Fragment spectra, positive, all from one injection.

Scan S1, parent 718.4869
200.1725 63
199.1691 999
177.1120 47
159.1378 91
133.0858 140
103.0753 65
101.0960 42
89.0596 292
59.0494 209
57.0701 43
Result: Fragments with one fitting formula: 159.1378 C9H19O2+, 133.0858 C6H13O3+, 103.0753 C5H11O2+, 89.0596 C4H9O2+, 59.0494 C3H7O+. Possible markers: 89.0596 (polyethylene glycol unit). Ranked ion formulas (unconfirmed): C41H68NO9+ (95% of fragment height). Elutes at 6.2 min.

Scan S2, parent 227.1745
227.1753 589 C12H23N2O2+ precursor
209.1654 285 C12H21N2O+ loss of H2O
175.1482 47
125.0960 47 C8H13O+
109.1011 83 C8H13+
100.1120 999 C6H14N+
97.1011 45 C7H13+
95.0854 74 C7H11+
83.0854 78 C6H11+
81.0698 40
Result: Likely formula C12H22N2O2 ([M+H]+, ion C12H23N2O2+). Estimated probability 0.86. Elutes at 6.7 min.
Chance of each structure for C12H22N2O2 [M+H]+: 1,8-diazacyclotetradecane-2,7-dione, O=C1CCCCC(=O)NCCCCCCN1 (21%); other (79%)

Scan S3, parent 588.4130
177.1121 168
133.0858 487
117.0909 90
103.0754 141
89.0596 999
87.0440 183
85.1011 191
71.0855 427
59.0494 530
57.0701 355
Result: Fragments with one fitting formula: 133.0858 C6H13O3+, 117.0909 C6H13O2+, 103.0754 C5H11O2+, 89.0596 C4H9O2+, 87.0440 C4H7O2+, 85.1011 C6H13+, 71.0855 C5H11+, 59.0494 C3H7O+, 57.0701 C4H9+. Possible markers: 133.0858 (polyethylene glycol unit), 89.0596 (polyethylene glycol unit). Elutes at 6.7 min.

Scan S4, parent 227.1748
227.1753 567 C12H23N2O2+ precursor
209.1651 265 C12H21N2O+ loss of H2O
186.9806 78
175.1478 65
163.9646 110
121.0647 63 C8H9O+
109.1011 86 C8H13+
100.1119 999 C6H14N+
95.0854 95 C7H11+
83.0854 78 C6H11+
Result: Tentative composition C12H23N2O2+. Estimated probability 0.83. Elutes at 7.2 min.

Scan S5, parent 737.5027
737.5056 999 C36H74NaO13+ precursor
177.1123 31 C8H17O4+
133.0858 90 C6H13O3+
103.0753 32 C5H11O2+
89.0596 144 C4H9O2+
87.0440 41 C4H7O2+
85.1011 31 C6H13+
71.0856 38 C5H11+
59.0494 87 C3H7O+
57.0701 27 C4H9+
Result: Likely formula C36H74O13 ([M+Na]+, ion C36H74NaO13+). This ion alone may not settle the call. Estimated probability 0.72. Elutes at 7.2 min.

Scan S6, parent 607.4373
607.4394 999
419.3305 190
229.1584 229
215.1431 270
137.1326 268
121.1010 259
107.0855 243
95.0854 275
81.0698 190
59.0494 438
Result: Fragments with one fitting formula: 137.1326 C10H17+, 121.1010 C9H13+, 107.0855 C8H11+, 95.0854 C7H11+, 81.0698 C6H9+, 59.0494 C3H7O+. Elutes at 8.0 min.

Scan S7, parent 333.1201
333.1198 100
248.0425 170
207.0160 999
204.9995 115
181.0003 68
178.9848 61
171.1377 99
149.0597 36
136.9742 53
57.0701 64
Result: Fragments with one fitting formula: 171.1377 C10H19O2+, 57.0701 C4H9+. Elutes at 8.2 min.

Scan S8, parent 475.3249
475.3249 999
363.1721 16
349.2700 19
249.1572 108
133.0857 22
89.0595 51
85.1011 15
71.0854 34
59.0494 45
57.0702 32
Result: Fragments with one fitting formula: 133.0857 C6H13O3+, 89.0595 C4H9O2+, 85.1011 C6H13+, 71.0854 C5H11+, 59.0494 C3H7O+, 57.0702 C4H9+. Possible markers: 133.0857 (polyethylene glycol unit), 89.0595 (polyethylene glycol unit). Elutes at 8.5 min.

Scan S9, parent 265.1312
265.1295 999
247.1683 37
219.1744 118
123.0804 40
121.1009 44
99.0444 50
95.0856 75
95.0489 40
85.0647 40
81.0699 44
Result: Fragments with one fitting formula: 123.0804 C8H11O+, 121.1009 C9H13+, 99.0444 C5H7O2+, 95.0856 C7H11+, 95.0489 C6H7O+, 85.0647 C5H9O+, 81.0699 C6H9+. Elutes at 8.8 min.

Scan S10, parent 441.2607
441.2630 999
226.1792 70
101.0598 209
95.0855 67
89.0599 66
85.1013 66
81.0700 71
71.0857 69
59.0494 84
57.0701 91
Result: Ranked ion formulas (unconfirmed): C20H42O8P+ (74% of fragment height); C25H38NaO5+ (74% of fragment height). The first would be C20H41O8P as [M+H]+. If C20H42O8P+: peaks explained: 101.0598 C5H9O2+, 95.0855 C7H11+, 89.0599 C4H9O2+, 85.1013 C6H13+, 81.0700 C6H9+, 71.0857 C5H11+, 59.0494 C3H7O+, 57.0701 C4H9+. Elutes at 9.8 min.

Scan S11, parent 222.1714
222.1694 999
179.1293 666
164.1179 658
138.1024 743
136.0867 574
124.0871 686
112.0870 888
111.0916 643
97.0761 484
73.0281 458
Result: Ranked ion formulas (unconfirmed): C11H20N5+ (82% of fragment height). The first would be C11H19N5 as [M+H]+. If C11H20N5+: fragment formulas: 179.1293 C9H15N4+, 164.1179 C9H14N3+, 138.1024 C7H12N3+, 136.0867 C7H10N3+, 124.0871 C6H10N3+, 112.0870 C5H10N3+, 111.0916 C6H11N2+, 97.0761 C5H9N2+. Elutes at 11.1 min.

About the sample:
Source given for the study: built environment
MS platform: Q Exactive
Study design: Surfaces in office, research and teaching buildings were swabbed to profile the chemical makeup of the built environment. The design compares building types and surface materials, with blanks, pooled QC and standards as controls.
Run details: material: cloth surface swab; extract: 50% ethanol; setting: office building; surface location: floor_addIfOfficeOrLab; method: C18 positive ESI Q Exactive Plus
Project: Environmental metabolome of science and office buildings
Keywords: built environment
Repository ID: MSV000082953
